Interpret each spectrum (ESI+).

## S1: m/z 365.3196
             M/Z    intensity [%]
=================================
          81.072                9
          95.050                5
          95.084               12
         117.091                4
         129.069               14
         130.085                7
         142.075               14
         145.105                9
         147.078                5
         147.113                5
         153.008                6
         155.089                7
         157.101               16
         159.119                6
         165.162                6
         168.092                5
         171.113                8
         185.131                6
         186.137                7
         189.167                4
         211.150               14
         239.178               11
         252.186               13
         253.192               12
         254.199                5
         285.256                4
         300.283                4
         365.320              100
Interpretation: Best ion formula, uncertain: C27H41+. Retention time: 8.3 min.

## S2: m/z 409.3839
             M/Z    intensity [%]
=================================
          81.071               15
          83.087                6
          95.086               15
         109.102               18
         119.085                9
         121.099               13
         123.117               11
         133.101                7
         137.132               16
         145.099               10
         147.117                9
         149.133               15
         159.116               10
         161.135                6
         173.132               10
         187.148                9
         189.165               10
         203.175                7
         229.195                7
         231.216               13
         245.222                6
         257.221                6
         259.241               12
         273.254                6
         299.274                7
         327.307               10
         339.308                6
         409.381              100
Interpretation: Composition C30H49+; not identified further. Retention time: 8.3 min.

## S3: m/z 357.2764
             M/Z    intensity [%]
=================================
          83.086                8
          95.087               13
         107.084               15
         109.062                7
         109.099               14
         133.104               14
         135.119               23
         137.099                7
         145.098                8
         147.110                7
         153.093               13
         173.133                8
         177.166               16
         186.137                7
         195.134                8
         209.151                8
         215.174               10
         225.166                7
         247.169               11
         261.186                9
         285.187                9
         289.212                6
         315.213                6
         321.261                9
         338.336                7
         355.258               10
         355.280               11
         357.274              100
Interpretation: Small ions: 83.086 C6H11+. Retention time: 8.7 min.

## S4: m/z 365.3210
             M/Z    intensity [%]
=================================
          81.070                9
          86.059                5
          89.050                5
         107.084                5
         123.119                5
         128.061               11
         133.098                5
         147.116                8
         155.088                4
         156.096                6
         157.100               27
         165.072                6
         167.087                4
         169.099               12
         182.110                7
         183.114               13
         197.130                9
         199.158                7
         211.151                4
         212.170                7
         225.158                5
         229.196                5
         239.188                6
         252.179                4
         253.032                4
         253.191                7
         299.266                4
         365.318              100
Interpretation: Small ions: 147.116 C11H15+, 81.070 C6H9+. Retention time: 8.3 min.

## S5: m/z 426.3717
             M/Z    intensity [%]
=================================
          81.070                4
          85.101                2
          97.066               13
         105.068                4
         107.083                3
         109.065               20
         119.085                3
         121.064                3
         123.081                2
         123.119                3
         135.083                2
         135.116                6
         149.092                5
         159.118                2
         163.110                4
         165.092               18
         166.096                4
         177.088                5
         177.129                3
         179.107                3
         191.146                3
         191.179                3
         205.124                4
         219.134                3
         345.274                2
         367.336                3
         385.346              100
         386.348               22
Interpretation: Candidate ion formulas, none certain: C29H48NO+, score 0.58. Top candidate: [M+H]+ of C29H47NO. Assuming C29H48NO+: main product ions: 385.346 C27H45O+, 135.116 C10H15+, 109.065 C7H9O+, 97.066 C6H9O+. Retention time: 8.7 min.

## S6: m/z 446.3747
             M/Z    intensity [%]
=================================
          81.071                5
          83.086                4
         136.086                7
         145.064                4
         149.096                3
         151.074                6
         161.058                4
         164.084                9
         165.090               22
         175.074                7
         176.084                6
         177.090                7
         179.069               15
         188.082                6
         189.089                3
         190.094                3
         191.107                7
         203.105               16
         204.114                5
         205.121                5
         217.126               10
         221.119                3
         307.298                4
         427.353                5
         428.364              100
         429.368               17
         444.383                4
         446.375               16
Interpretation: Losses from the precursor: H2O to 428.364. Candidate ion formulas, none certain: C27H48N3O2+, score 0.84. Top candidate: [M+H]+ of C27H47N3O2. Assuming C27H48N3O2+: assigned ions: 428.364 C27H46N3O+, 204.114 C11H14N3O+, 191.107 C12H15O2+, 188.082 C10H10N3O+, 136.086 C7H10N3+, 81.071 C6H9+. Retention time: 8.4 min.

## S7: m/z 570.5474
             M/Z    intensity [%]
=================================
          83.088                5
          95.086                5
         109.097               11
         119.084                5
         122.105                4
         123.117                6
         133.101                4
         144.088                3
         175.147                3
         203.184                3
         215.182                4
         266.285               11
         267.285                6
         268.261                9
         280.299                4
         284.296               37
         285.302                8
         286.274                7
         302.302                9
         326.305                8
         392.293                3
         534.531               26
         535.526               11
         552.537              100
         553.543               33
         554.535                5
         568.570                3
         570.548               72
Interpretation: A weak lead: Cer 35:0;O3, C35H71NO4, [M+H]+. Confidence 0.51. Retention time: 8.4 min.
Assigned peaks: 95.086 C7H11+; 123.117 C9H15+; 133.101 C10H13+; 266.285 C18H36N+; 280.299 C19H38N+; 284.296 C18H38NO+; 286.274 C17H36NO2+; 326.305 C20H40NO2+; 552.537 C35H70NO3+ (loss of H2O); 570.548 precursor

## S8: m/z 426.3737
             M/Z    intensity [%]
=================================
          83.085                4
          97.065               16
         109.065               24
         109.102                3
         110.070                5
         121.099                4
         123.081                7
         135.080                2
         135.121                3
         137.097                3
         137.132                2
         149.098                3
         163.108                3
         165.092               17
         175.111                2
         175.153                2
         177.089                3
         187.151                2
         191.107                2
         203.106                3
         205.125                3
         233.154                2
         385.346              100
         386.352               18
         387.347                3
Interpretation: Candidate ion formulas, none certain: C29H48NO+, score 0.77. Top candidate: [M+H]+ of C29H47NO. Assuming C29H48NO+: main product ions: 385.346 C27H45O+, 123.081 C8H11O+, 109.065 C7H9O+, 97.065 C6H9O+. Retention time: 8.7 min.

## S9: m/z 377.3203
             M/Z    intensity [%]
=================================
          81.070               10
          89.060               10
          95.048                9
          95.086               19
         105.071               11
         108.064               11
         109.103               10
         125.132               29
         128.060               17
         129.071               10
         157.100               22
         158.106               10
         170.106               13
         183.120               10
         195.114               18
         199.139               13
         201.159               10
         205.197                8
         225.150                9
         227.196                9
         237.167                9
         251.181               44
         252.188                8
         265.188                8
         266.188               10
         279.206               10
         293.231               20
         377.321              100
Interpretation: Best ion formula, uncertain: C28H41+. Retention time: 8.6 min.

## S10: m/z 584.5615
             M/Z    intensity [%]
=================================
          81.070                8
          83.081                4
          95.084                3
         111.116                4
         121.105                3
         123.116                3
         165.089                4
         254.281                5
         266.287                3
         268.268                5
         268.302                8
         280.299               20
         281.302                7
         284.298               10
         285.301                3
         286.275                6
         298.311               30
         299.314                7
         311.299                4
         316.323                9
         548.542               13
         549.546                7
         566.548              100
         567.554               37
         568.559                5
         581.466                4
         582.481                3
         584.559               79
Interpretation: Composition C36H74NO4+; not identified further. This scan alone may not settle the call. Retention time: 8.7 min.

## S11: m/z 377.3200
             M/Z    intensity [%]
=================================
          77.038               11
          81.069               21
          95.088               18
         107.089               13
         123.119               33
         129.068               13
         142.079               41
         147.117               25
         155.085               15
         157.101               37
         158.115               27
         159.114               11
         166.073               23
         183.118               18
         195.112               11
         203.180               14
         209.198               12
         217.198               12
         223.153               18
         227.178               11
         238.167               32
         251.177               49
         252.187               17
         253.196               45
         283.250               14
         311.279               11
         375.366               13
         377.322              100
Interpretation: Best ion formula, uncertain: C28H41+. This scan alone may not settle the call. Retention time: 8.6 min.

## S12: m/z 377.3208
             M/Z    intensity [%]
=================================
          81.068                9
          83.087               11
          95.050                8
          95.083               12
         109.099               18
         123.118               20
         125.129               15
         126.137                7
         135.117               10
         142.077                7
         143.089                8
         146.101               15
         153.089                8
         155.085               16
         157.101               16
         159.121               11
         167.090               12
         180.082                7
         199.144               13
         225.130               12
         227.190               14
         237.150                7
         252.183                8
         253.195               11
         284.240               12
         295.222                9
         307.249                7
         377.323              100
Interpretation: Best ion formula, uncertain: C28H41+. This scan alone may not settle the call. Retention time: 8.3 min.

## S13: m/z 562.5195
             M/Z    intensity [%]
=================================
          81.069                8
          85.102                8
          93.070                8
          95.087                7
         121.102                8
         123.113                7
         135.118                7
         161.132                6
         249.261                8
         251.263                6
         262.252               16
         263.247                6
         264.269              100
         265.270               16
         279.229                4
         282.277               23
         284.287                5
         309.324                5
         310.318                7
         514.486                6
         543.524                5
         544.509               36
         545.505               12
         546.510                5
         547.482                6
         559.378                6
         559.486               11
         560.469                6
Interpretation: Likely formula C36H67NO3 ([M+H]+, ion C36H68NO3+). Confidence 0.94. Retention time: 8.3 min.
Assigned peaks: 85.102 C6H13+; 93.070 C7H9+; 135.118 C10H15+; 161.132 C12H17+; 262.252 C18H32N+; 264.269 C18H34N+; 544.509 C36H66NO2+ (loss of H2O)

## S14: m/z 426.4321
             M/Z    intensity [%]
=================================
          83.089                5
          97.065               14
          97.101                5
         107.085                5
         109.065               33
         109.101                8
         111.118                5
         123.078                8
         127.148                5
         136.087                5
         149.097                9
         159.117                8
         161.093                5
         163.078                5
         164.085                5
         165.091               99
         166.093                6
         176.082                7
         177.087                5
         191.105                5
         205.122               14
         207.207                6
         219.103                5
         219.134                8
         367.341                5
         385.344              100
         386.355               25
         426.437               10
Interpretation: Small ions: 159.117 C12H15+, 136.087 C7H10N3+, 109.101 C8H13+, 109.065 C7H9O+, 97.065 C6H9O+. Retention time: 8.6 min.

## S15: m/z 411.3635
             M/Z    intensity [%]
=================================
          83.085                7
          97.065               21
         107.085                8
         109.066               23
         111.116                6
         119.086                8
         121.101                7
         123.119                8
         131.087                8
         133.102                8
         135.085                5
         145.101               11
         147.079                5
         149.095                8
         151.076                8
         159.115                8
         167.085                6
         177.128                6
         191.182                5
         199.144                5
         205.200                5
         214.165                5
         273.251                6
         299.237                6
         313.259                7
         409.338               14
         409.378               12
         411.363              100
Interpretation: Best ion formula, uncertain: C29H47O+. This scan alone may not settle the call. Retention time: 8.5 min.

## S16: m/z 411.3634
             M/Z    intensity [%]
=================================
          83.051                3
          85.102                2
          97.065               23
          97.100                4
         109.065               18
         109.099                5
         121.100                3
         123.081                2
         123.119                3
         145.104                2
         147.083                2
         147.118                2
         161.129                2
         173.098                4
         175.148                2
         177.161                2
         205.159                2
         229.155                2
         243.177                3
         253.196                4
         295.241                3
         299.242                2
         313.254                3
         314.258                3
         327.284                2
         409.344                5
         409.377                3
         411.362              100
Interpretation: Best ion formula, uncertain: C29H47O+. This scan alone may not settle the call. Confidence 0.77. Retention time: 8.5 min.
Assigned peaks: 85.102 C6H13+; 97.065 C6H9O+; 97.100 C7H13+; 109.065 C7H9O+; 123.081 C8H11O+; 147.118 C11H15+; 175.148 C13H19+; 205.159 C14H21O+; 253.196 C19H25+; 313.254 C22H33O+ (loss of C7H14); 411.362 precursor
Ranked candidates for C29H46O [M+H]+: Stigmasta-4,22-dien-3-one, CCC(C=CC(C)C1CCC2C3CCC4=CC(=O)CCC4(C)C3CCC12C)C(C)C: 0.10; C=C(CCC(C)C1CCC2C3CCC4=CC(=O)CCC4(C)C3CCC12C)C(C)(C)C: 0.07; C=C(C)C(C)(C)CCC(C)C1CCC2C3CCC4=CC(=O)CCC4(C)C3CCC12C: 0.05; C=C(CCC(C)C1CCC2C3CCC4=CC(=O)CCC4(C)C3CCC12C)C(C)CC: 0.03; none of these: 0.75

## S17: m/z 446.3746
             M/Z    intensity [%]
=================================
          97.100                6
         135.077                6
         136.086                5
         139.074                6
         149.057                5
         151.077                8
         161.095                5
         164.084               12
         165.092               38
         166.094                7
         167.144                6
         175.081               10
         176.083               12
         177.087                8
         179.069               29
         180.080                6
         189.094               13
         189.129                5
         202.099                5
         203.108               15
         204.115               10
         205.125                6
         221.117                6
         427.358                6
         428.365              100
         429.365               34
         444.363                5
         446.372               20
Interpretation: Losses from the precursor: H2O to 428.365. Small ions: 165.092 C10H13O2+. Retention time: 8.5 min.

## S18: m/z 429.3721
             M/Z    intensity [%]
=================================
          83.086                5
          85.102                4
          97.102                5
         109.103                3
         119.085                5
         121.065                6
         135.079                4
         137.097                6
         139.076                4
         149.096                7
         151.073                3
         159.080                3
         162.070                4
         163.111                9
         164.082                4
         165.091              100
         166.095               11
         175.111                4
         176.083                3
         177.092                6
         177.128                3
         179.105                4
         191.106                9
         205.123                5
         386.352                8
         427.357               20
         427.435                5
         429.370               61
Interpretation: Candidate ion formulas, none certain: C29H49O2+, score 0.86. Assuming C29H49O2+: assigned ions: 205.123 C13H17O2+, 191.106 C12H15O2+, 177.092 C11H13O2+, 165.091 C10H13O2+, 163.111 C11H15O+, 149.096 C10H13O+, 139.076 C8H11O2+, 137.097 C9H13O+, 121.065 C8H9O+, 119.085 C9H11+, 83.086 C6H11+. Retention time: 8.6 min.

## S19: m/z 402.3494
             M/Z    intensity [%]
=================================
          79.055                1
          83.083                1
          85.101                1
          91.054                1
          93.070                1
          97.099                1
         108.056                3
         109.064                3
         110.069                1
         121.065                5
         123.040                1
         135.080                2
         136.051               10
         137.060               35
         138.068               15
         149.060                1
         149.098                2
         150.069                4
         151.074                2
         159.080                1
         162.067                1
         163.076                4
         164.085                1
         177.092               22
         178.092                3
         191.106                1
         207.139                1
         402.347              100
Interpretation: Small ions: 121.065 C8H9O+. Candidate ion formulas, none certain: C23H49NO2P+, score 0.10. Retention time: 8.4 min.

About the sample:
Source: Homo sapiens
Acquired on: maXis
Study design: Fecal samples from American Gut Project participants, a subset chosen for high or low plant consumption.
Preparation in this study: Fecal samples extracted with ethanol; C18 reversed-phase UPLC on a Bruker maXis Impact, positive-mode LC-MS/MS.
Sample: extract: ethanol; material: feces; method: C18 RP-UPLC, Bruker maXis Impact, positive mode
Dataset: AGP high/low plant consumption subset
MassIVE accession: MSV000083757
